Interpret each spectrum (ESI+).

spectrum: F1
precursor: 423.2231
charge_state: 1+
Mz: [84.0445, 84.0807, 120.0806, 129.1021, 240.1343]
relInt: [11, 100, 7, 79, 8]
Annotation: [M+H]+ of C20H30N4O6; a weak lead is Lys-Phe-Glu, NCCCCC(N)C(=O)NC(Cc1ccccc1)C(=O)NC(CCC(=O)O)C(=O)O or something close to it. Likely class: Polypeptides. Observed at 12.1 min. CE 50.
Peak assignments: m/z 240.1343 C11H18N3O3+; m/z 129.1021 C6H13N2O+; m/z 120.0806 C8H10N+; m/z 84.0807 C5H10N+; m/z 84.0445 C4H6NO+
Possible structures for C20H30N4O6 [M+H]+ (probability): Lys-Phe-Glu, NCCCCC(N)C(=O)NC(Cc1ccccc1)C(=O)NC(CCC(=O)O)C(=O)O (67%); not listed (33%)

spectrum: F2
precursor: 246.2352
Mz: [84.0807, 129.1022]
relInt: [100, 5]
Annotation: No confident formula. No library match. The spectrum may be mixed. Observed at 12.1 min. CE 50.

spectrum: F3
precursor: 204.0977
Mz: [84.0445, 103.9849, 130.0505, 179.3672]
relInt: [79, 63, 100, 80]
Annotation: [M+H]+ of C7H13N3O4; a weak lead is Glycyl-L-glutamine, NCC(=O)NC(CCC(N)=O)C(=O)O or something close to it. Likely class: Carboxylic acids and derivatives. Observed at 12.1 min. CE 50.
Peak assignments: m/z 130.0505 C5H8NO3+ (C2H6N2O lost); m/z 84.0445 C4H6NO+
Possible structures for C7H13N3O4 [M+H]+ (probability): Glycyl-L-glutamine, NCC(=O)NC(CCC(N)=O)C(=O)O (38%); Glycyl-Gamma-glutamate, NCC(=O)NC(=O)CCC(N)C(=O)O (3%); not listed (59%)

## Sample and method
Sample origin: Escherichia coli
Instrument: Thermo Orbitrap Exploris 240
Time: 4 h
Treatment: untreated growth control
Strain: clinical isolate
Material: culture supernatant
Project: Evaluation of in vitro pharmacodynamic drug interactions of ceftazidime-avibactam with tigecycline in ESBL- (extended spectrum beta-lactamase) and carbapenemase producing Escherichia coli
